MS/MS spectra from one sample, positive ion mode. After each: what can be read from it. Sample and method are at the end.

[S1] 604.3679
570.3344 = 10.6
569.3312 = 26.0 (C30H49O10+)
551.3201 = 10.1 (C30H47O9+)
415.2318 = 24.2 (C21H35O8+)
400.2405 = 13.8
399.2369 = 50.4 (C21H35O7+)
397.2212 = 26.4 (C21H33O7+)
381.2263 = 11.7 (C21H33O6+)
228.1306 = 15.0
227.1273 = 100.0 (C12H19O4+)
189.1118 = 52.1 (C9H17O4+)
171.1013 = 16.1 (C9H15O3+)
125.0961 = 51.5 (C8H13O+)
109.1013 = 24.2 (C8H13+)
107.0857 = 9.6 (C8H11+)
97.1015 = 29.7 (C7H13+)
89.0601 = 11.4 (C4H9O2+)
83.0860 = 7.9 (C6H11+)
Call: Best ion formula, uncertain: C30H54NO11+. Eluted at 5.1 min.

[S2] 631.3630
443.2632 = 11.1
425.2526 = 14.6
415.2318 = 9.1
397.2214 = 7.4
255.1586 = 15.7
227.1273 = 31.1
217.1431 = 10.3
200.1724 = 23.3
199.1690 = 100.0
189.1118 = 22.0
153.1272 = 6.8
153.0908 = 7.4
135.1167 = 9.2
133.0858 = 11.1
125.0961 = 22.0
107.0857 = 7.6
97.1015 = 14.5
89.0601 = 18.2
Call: Small ions: 135.1167 C10H15+, 133.0858 C6H13O3+, 125.0961 C8H13O+, 107.0857 C8H11+, 97.1015 C7H13+, 89.0601 C4H9O2+. Eluted at 5.1 min.

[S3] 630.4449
443.2634 = 6.0
425.2525 = 7.9
415.2318 = 4.9
397.2215 = 3.9
255.1585 = 6.9 (C14H23O4+)
227.1273 = 15.4 (C12H19O4+)
217.1429 = 4.7 (C11H21O4+)
200.1723 = 14.7
199.1690 = 100.0 (C12H23O2+)
189.1118 = 10.1 (C9H17O4+)
185.1533 = 13.5 (C11H21O2+)
153.0909 = 4.2 (C9H13O2+)
135.1167 = 4.1 (C10H15+)
133.0858 = 11.3 (C6H13O3+)
125.0961 = 11.0 (C8H13O+)
107.0857 = 3.9
97.1015 = 7.3 (C7H13+)
89.0601 = 18.2 (C4H9O2+)
Call: Tentatively CCCCCCCCCC(=O)OCCOCCOCCOCCOCCOCCOCCOCCOCCOCCO (C30H60O12, [M+NH4]+). A better scan would help confirm this. Confidence 0.54. Eluted at 5.1 min.
Candidates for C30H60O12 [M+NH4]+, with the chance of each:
- CCCCCCCCCC(=O)OCCOCCOCCOCCOCCOCCOCCOCCOCCOCCO 0.54
- other 0.46

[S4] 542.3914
484.2506 = 2.7
483.2472 = 9.1
200.1723 = 15.1
199.1689 = 100.0 (C12H23O2+)
177.1119 = 2.5
146.9814 = 3.9
133.0858 = 8.0 (C6H13O3+)
125.0961 = 2.1
104.1072 = 18.6
95.0858 = 2.6
89.0601 = 13.4 (C4H9O2+)
86.0968 = 2.8
Call: Tentatively CCCCCCCCCC(=O)OCCOCCOCCOCCOCCOCCOCCOCCO (C26H52O10, [M+NH4]+). Confidence 0.70. Eluted at 5.1 min.
Candidates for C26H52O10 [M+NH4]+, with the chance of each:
- CCCCCCCCCC(=O)OCCOCCOCCOCCOCCOCCOCCOCCO 0.70
- other 0.30

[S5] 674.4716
227.1268 = 4.1 (C12H19O4+)
200.1723 = 14.1
199.1690 = 100.0 (C12H23O2+)
189.1117 = 2.8
186.1568 = 6.6
185.1534 = 50.5 (C11H21O2+)
177.1122 = 4.6 (C8H17O4+)
147.1013 = 3.1
133.0858 = 15.0 (C6H13O3+)
125.0961 = 3.7
109.1013 = 3.0
107.0857 = 3.1
103.0756 = 9.6 (C5H11O2+)
97.1015 = 2.2
95.0858 = 3.6
89.0601 = 25.6 (C4H9O2+)
87.0445 = 4.4 (C4H7O2+)
81.0704 = 3.8
Call: Best ion formula, uncertain: C32H68NO13+. A better scan would help confirm this. Confidence 0.69. Eluted at 5.1 min.
Candidates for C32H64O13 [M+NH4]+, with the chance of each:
- CCCCCCCCCC(=O)OCCOCCOCCOCCOCCOCCOCCOCCOCCOCCOCCO 0.47
- other 0.53

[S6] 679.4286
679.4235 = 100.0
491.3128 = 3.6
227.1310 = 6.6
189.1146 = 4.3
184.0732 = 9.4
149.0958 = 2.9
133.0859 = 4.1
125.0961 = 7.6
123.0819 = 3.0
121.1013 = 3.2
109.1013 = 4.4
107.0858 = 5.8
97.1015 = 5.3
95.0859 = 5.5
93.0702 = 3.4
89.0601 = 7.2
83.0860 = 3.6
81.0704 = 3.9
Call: Small ions: 133.0859 C6H13O3+, 125.0961 C8H13O+, 121.1013 C9H13+, 109.1013 C8H13+, 107.0858 C8H11+, 97.1015 C7H13+, 95.0859 C7H11+, 93.0702 C7H9+, 89.0601 C4H9O2+, 83.0860 C6H11+, 81.0704 C6H9+. Eluted at 5.1 min.

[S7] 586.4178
569.3259 = 4.8
415.2317 = 5.3
399.2370 = 11.6
397.2215 = 5.9
227.1273 = 23.7 (C12H19O4+)
200.1723 = 8.6
199.1690 = 58.1 (C12H23O2+)
189.1118 = 16.1 (C9H17O4+)
186.1567 = 13.6
185.1534 = 100.0 (C11H21O2+)
147.1013 = 4.5 (C7H15O3+)
133.0858 = 10.0 (C6H13O3+)
125.0961 = 17.3 (C8H13O+)
109.1013 = 8.5 (C8H13+)
107.0857 = 4.9 (C8H11+)
103.0756 = 13.5 (C5H11O2+)
97.1015 = 10.1 (C7H13+)
89.0601 = 19.2 (C4H9O2+)
Call: Tentatively CCCCCCCCC(=O)OCCOCCOCCOCCOCCOCCOCCOCCOCCOC (C28H56O11, [M+NH4]+). Confidence 0.70. Eluted at 5.1 min.
Candidates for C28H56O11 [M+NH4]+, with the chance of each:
- CCCCCCCCC(=O)OCCOCCOCCOCCOCCOCCOCCOCCOCCOC 0.70
- other 0.30

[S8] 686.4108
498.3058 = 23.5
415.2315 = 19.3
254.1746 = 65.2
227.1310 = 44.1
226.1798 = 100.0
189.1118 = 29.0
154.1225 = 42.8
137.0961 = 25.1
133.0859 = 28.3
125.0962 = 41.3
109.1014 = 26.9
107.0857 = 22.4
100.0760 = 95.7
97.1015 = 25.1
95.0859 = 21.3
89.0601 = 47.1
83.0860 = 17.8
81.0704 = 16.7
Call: Tentative formulas, best first: C35H60NO12+ (score 0.81, explains 97%). Under C35H60NO12+: fragment formulas: 498.3058 C26H44NO8+, 415.2315 C21H35O8+, 254.1746 C14H24NO3+, 226.1798 C13H24NO2+, 189.1118 C9H17O4+, 154.1225 C9H16NO+, 137.0961 C9H13O+, 133.0859 C6H13O3+, 125.0962 C8H13O+, 109.1014 C8H13+, 107.0857 C8H11+, 100.0760 C5H10NO+, 97.1015 C7H13+, 95.0859 C7H11+, 89.0601 C4H9O2+, 83.0860 C6H11+, 81.0704 C6H9+. Eluted at 5.1 min.

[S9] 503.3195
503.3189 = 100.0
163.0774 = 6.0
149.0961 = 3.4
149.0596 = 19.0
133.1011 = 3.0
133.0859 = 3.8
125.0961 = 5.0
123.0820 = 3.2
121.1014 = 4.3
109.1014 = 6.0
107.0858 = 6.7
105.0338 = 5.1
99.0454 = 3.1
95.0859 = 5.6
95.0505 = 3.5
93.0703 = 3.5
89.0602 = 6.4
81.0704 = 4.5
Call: Small ions: 149.0961 C10H13O+, 133.1011 C10H13+, 133.0859 C6H13O3+, 125.0961 C8H13O+, 121.1014 C9H13+, 109.1014 C8H13+, 107.0858 C8H11+, 95.0859 C7H11+, 93.0703 C7H9+, 89.0602 C4H9O2+, 81.0704 C6H9+. Eluted at 5.1 min.

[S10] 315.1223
188.1149 = 2.4
187.1114 = 15.1 (C13H15O+)
150.0628 = 12.2
149.0595 = 100.0 (C9H9O2+)
105.0337 = 18.2 (C7H5O+)
Call: [M+H]+ of C18H18O5; probably Diethylene glycol dibenzoate, O=C(OCCOCCOC(=O)c1ccccc1)c1ccccc1 or a near isomer. Confidence 0.88. Eluted at 5.1 min.
Candidates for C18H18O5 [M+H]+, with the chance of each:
- Diethylene glycol dibenzoate, O=C(OCCOCCOC(=O)c1ccccc1)c1ccccc1 0.42
- other 0.58

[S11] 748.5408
748.5410 = 2.7 (C36H78NO14+ precursor)
731.5139 = 2.3
273.2419 = 4.2 (C16H33O3+)
229.2158 = 6.7 (C14H29O2+)
221.1381 = 3.0
185.1898 = 3.3
177.1119 = 16.6 (C8H17O4+)
161.1168 = 2.3
141.1635 = 3.6
134.0891 = 3.6
133.0858 = 50.7 (C6H13O3+)
131.0702 = 3.5
117.0911 = 9.9 (C6H13O2+)
90.0634 = 4.1
89.0601 = 100.0 (C4H9O2+)
87.0445 = 13.2 (C4H7O2+)
85.1016 = 21.9 (C6H13+)
83.0860 = 3.0
Call: [M+NH4]+ of C36H74O14; a weak lead is CCCCCCCCCCOCCOCCOCCOCCOCCOCCOCCOCCOCCOCCOCCOCCOCCO or something close to it. Class: Organooxygen compounds. Confidence 0.58. Eluted at 5.2 min.
Candidates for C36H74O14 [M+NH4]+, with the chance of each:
- CCCCCCCCCCOCCOCCOCCOCCOCCOCCOCCOCCOCCOCCOCCOCCOCCO 0.58
- other 0.42

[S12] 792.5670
792.5696 = 3.2 (C38H82NO15+ precursor)
273.2418 = 4.4 (C16H33O3+)
229.2158 = 6.0 (C14H29O2+)
221.1381 = 3.3
185.1897 = 3.3
177.1118 = 18.1 (C8H17O4+)
175.0964 = 2.8
141.1635 = 3.7
134.0892 = 3.4
133.0858 = 52.3 (C6H13O3+)
131.0702 = 3.6
117.0911 = 11.7 (C6H13O2+)
99.1171 = 2.8
90.0634 = 4.1
89.0601 = 100.0 (C4H9O2+)
87.0445 = 13.8 (C4H7O2+)
85.1016 = 23.0 (C6H13+)
83.0860 = 2.8
Call: [M+NH4]+ of C38H78O15; a weak lead is CCCCCCCCCCOCCOCCOCCOCCOCCOCCOCCOCCOCCOCCOCCOCCOCCOCCO or something close to it. Class: Organooxygen compounds. Confidence 0.69. Eluted at 5.2 min.
Candidates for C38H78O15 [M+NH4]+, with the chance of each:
- CCCCCCCCCCOCCOCCOCCOCCOCCOCCOCCOCCOCCOCCOCCOCCOCCOCCO 0.69
- other 0.31

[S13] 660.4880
660.4883 = 2.9 (C32H70NO12+ precursor)
643.4612 = 4.5 (C32H67O12+)
273.2419 = 4.2 (C16H33O3+)
229.2157 = 7.5 (C14H29O2+)
221.1379 = 3.7
185.1896 = 3.5
177.1118 = 18.2 (C8H17O4+)
141.1635 = 3.4
134.0891 = 4.3
133.0858 = 56.1 (C6H13O3+)
131.0703 = 2.9
117.0911 = 8.8 (C6H13O2+)
99.1171 = 2.5
90.0633 = 4.4
89.0601 = 100.0 (C4H9O2+)
87.0444 = 8.1 (C4H7O2+)
85.1016 = 22.4 (C6H13+)
83.0859 = 3.2
Call: [M+NH4]+ of C32H66O12; a weak lead is CCCCCCCCCCOCCOCCOCCOCCOCCOCCOCCOCCOCCOCCOCCO or something close to it. Class: Organooxygen compounds. Confidence 0.59. Eluted at 5.2 min.
Candidates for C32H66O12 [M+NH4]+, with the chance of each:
- CCCCCCCCCCOCCOCCOCCOCCOCCOCCOCCOCCOCCOCCOCCO 0.59
- other 0.41

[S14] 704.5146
704.5143 = 2.9 (C34H74NO13+ precursor)
687.4890 = 2.7
273.2418 = 4.6 (C16H33O3+)
229.2157 = 7.0 (C14H29O2+)
221.1378 = 3.6
185.1896 = 3.8
177.1118 = 17.6 (C8H17O4+)
141.1635 = 4.1 (C10H21+)
134.0891 = 3.8
133.0858 = 53.3 (C6H13O3+)
131.0701 = 3.1
117.0911 = 9.2 (C6H13O2+)
99.1171 = 2.6
90.0633 = 4.5
89.0601 = 100.0 (C4H9O2+)
87.0445 = 10.5 (C4H7O2+)
85.1016 = 21.9 (C6H13+)
83.0860 = 3.4
Call: [M+NH4]+ of C34H70O13; a weak lead is CCCCCCCCCCOCCOCCOCCOCCOCCOCCOCCOCCOCCOCCOCCOCCO or something close to it. Class: Organooxygen compounds. Confidence 0.54. Eluted at 5.2 min.
Candidates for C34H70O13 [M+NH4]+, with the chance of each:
- CCCCCCCCCCOCCOCCOCCOCCOCCOCCOCCOCCOCCOCCOCCOCCO 0.54
- other 0.46

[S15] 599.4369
447.3458 = 2.3
229.2158 = 3.5
185.1895 = 2.7
177.1119 = 11.8 (C8H17O4+)
141.1636 = 3.1
134.0893 = 3.4
133.0858 = 46.6 (C6H13O3+)
131.0702 = 2.5
117.0911 = 7.4 (C6H13O2+)
90.0634 = 4.2
89.0601 = 100.0 (C4H9O2+)
87.0445 = 7.9 (C4H7O2+)
85.1016 = 22.4 (C6H13+)
83.0860 = 2.9
Call: [M+H]+ of C30H62O11; a weak lead is CCCCCCCCCCOCCOCCOCCOCCOCCOCCOCCOCCOCCOCCO or something close to it. Class: Organooxygen compounds. Confidence 0.58. Eluted at 5.2 min.
Candidates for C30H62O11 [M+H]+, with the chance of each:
- CCCCCCCCCCOCCOCCOCCOCCOCCOCCOCCOCCOCCOCCO 0.58
- CCCCCCC(CCC)OCCOCCOCCOCCOCCOCCOCCOCCOCCOCCO 0.03
- other 0.39

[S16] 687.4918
447.3452 = 3.8
255.1372 = 2.9
229.2159 = 3.5
213.1842 = 3.6
177.1120 = 12.5 (C8H17O4+)
134.0893 = 3.2
133.0858 = 49.1 (C6H13O3+)
131.0703 = 3.2
117.0911 = 9.8 (C6H13O2+)
109.1014 = 2.9
107.0857 = 3.6
97.1015 = 2.8
95.0858 = 3.0
90.0634 = 4.2
89.0601 = 100.0 (C4H9O2+)
87.0445 = 12.8 (C4H7O2+)
85.1016 = 21.4 (C6H13+)
83.0860 = 4.5 (C6H11+)
Call: [M+H]+ of C34H70O13; a weak lead is CCCCCCCCCCOCCOCCOCCOCCOCCOCCOCCOCCOCCOCCOCCOCCO or something close to it. Confidence 0.68. Eluted at 5.2 min.
Candidates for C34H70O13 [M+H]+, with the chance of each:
- CCCCCCCCCCOCCOCCOCCOCCOCCOCCOCCOCCOCCOCCOCCOCCO 0.68
- other 0.32

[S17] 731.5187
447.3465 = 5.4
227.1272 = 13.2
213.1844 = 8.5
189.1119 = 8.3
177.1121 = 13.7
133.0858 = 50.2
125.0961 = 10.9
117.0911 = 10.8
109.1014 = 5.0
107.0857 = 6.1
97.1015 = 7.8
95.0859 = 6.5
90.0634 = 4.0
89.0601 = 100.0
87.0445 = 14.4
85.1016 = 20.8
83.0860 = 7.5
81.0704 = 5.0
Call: Small ions: 133.0858 C6H13O3+, 125.0961 C8H13O+, 117.0911 C6H13O2+, 107.0857 C8H11+, 97.1015 C7H13+, 95.0859 C7H11+, 89.0601 C4H9O2+, 87.0445 C4H7O2+, 85.1016 C6H13+, 83.0860 C6H11+. Eluted at 5.2 min.

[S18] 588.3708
554.3398 = 15.1
553.3366 = 35.8 (C30H49O9+)
400.2404 = 24.3
399.2371 = 85.5 (C21H35O7+)
384.2456 = 13.4
383.2423 = 40.8 (C21H35O6+)
381.2263 = 30.7 (C21H33O6+)
228.1308 = 14.6
227.1274 = 100.0 (C12H19O4+)
189.1119 = 53.5 (C9H17O4+)
173.1171 = 25.5 (C9H17O3+)
133.0858 = 27.2 (C6H13O3+)
125.0961 = 51.9 (C8H13O+)
109.1014 = 79.3 (C8H13+)
107.0857 = 13.0 (C8H11+)
97.1015 = 34.2 (C7H13+)
89.0601 = 43.4 (C4H9O2+)
83.0860 = 12.7 (C6H11+)
Call: Best ion formula, uncertain: C30H54NO10+. Eluted at 5.2 min.

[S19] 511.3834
229.2160 = 2.5
177.1119 = 11.2 (C8H17O4+)
141.1635 = 2.5
134.0892 = 3.4
133.0858 = 44.0 (C6H13O3+)
117.0911 = 5.5 (C6H13O2+)
99.1171 = 2.3
90.0634 = 4.5
89.0601 = 100.0 (C4H9O2+)
87.0445 = 5.6 (C4H7O2+)
85.1016 = 23.7 (C6H13+)
83.0860 = 3.7
Call: [M+H]+ of C26H54O9; a weak lead is CCCCCCCCCCOCCOCCOCCOCCOCCOCCOCCOCCO or something close to it. Class: Organooxygen compounds. Confidence 0.60. Eluted at 5.2 min.
Candidates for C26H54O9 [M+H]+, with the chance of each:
- CCCCCCCCCCOCCOCCOCCOCCOCCOCCOCCOCCO 0.60
- other 0.40

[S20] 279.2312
279.2313 = 36.8 (C18H31O2+ precursor)
251.0696 = 8.1
223.0750 = 12.3
209.1532 = 6.7 (C13H21O2+)
173.1322 = 12.8
151.1479 = 7.2 (C11H19+)
149.1322 = 7.3 (C11H17+)
137.1323 = 20.0 (C10H17+)
135.1166 = 8.5 (C10H15+)
131.0854 = 6.8 (C10H11+)
123.1168 = 27.0 (C9H15+)
121.1011 = 9.9 (C9H13+)
109.1013 = 42.2 (C8H13+)
107.0857 = 9.5 (C8H11+)
96.0891 = 9.0
95.0858 = 100.0 (C7H11+)
93.0702 = 8.9 (C7H9+)
81.0704 = 96.8 (C6H9+)
Call: Probably FA 18:3, C18H30O2, as [M+H]+. Confidence 0.83. Eluted at 5.2 min.

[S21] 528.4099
512.3866 = 3.5
511.3834 = 9.2 (C26H55O9+)
371.2268 = 6.2 (C16H35O9+)
273.2418 = 4.5 (C16H33O3+)
229.2158 = 8.2 (C14H29O2+)
221.1376 = 3.6
185.1898 = 3.1
177.1118 = 17.4 (C8H17O4+)
141.1636 = 3.8
134.0891 = 3.8
133.0858 = 55.9 (C6H13O3+)
117.0911 = 5.6 (C6H13O2+)
99.1171 = 2.5
90.0633 = 5.0
89.0601 = 100.0 (C4H9O2+)
87.0445 = 5.1 (C4H7O2+)
85.1016 = 24.7 (C6H13+)
83.0860 = 2.8
Call: [M+NH4]+ of C26H54O9; a weak lead is CCCCCCCCCCOCCOCCOCCOCCOCCOCCOCCOCCO or something close to it. Class: Organooxygen compounds. Confidence 0.57. Eluted at 5.2 min.
Candidates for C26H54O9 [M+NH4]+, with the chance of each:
- CCCCCCCCCCOCCOCCOCCOCCOCCOCCOCCOCCO 0.57
- other 0.43

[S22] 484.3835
468.3602 = 5.7
467.3572 = 14.6 (C24H51O8+)
327.2006 = 10.0 (C14H31O8+)
273.2421 = 4.7
229.2158 = 7.5 (C14H29O2+)
221.1379 = 3.2
185.1897 = 3.5
177.1119 = 17.4 (C8H17O4+)
141.1635 = 4.2 (C10H21+)
134.0892 = 3.9
133.0858 = 56.4 (C6H13O3+)
117.0911 = 4.9 (C6H13O2+)
99.1171 = 2.8
90.0634 = 4.4
89.0601 = 100.0 (C4H9O2+)
87.0445 = 3.7
85.1016 = 23.7 (C6H13+)
83.0860 = 2.9
Call: [M+NH4]+ of C24H50O8; a weak lead is CCCCCCCCCCOCCOCCOCCOCCOCCOCCOCCO or something close to it. Class: Organooxygen compounds. Confidence 0.51. Eluted at 5.2 min.
Candidates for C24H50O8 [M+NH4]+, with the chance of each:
- CCCCCCCCCCOCCOCCOCCOCCOCCOCCOCCO 0.51
- other 0.49

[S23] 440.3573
424.3342 = 6.5
423.3308 = 20.1 (C22H47O7+)
284.1779 = 2.6
283.1745 = 15.8 (C12H27O7+)
273.2422 = 3.6
229.2159 = 7.8 (C14H29O2+)
195.1226 = 2.5
185.1898 = 3.0
177.1119 = 16.2 (C8H17O4+)
141.1636 = 3.5
134.0892 = 4.0
133.0858 = 53.2 (C6H13O3+)
117.0910 = 3.2
99.1171 = 2.7
90.0634 = 4.8
89.0601 = 100.0 (C4H9O2+)
85.1016 = 22.4 (C6H13+)
83.0860 = 2.8
Call: [M+NH4]+ of C22H46O7; a weak lead is CCCCCCCCCCOCCOCCOCCOCCOCCOCCO or something close to it. Class: Organooxygen compounds. Confidence 0.51. Eluted at 5.2 min.
Candidates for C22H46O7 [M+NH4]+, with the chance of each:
- CCCCCCCCCCOCCOCCOCCOCCOCCOCCO 0.40
- CC(C)CCCCCCCOCCOCCOCCOCCOCCOCCO 0.06
- other 0.54

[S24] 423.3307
322.3098 = 15.4
283.1745 = 4.5 (C12H27O7+)
239.1482 = 2.0
229.2160 = 2.4
185.1897 = 2.1
177.1119 = 9.5 (C8H17O4+)
141.1636 = 2.3
134.0892 = 3.0
133.0859 = 40.0 (C6H13O3+)
117.0911 = 2.5
107.0706 = 2.1
99.1171 = 2.2
90.0634 = 5.0
89.0601 = 100.0 (C4H9O2+)
87.0445 = 2.8
85.1017 = 24.5 (C6H13+)
83.0860 = 3.8
Call: [M+H]+ of C22H46O7; a weak lead is CCCCCCCCCCOCCOCCOCCOCCOCCOCCO or something close to it. Class: Organooxygen compounds. Confidence 0.53. Eluted at 5.2 min.
Candidates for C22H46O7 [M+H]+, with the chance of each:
- CCCCCCCCCCOCCOCCOCCOCCOCCOCCO 0.53
- other 0.47

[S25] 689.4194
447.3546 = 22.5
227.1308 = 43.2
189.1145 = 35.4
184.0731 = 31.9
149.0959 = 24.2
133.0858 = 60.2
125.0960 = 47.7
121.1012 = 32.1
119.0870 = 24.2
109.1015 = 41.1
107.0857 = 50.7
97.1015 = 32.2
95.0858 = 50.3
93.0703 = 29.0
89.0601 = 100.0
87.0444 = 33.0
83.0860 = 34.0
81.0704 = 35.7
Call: Small ions: 149.0959 C10H13O+, 133.0858 C6H13O3+, 125.0960 C8H13O+, 121.1012 C9H13+, 109.1015 C8H13+, 107.0857 C8H11+, 97.1015 C7H13+, 95.0858 C7H11+, 93.0703 C7H9+, 89.0601 C4H9O2+, 87.0444 C4H7O2+, 83.0860 C6H11+, 81.0704 C6H9+. Eluted at 5.3 min.

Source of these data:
Listed for the study as a whole: Homo sapiens, environmental samples
Instrument: Orbitrap (Q-Exactive)
Preparation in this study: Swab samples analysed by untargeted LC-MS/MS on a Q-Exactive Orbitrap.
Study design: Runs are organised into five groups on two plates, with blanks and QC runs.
Material: swab
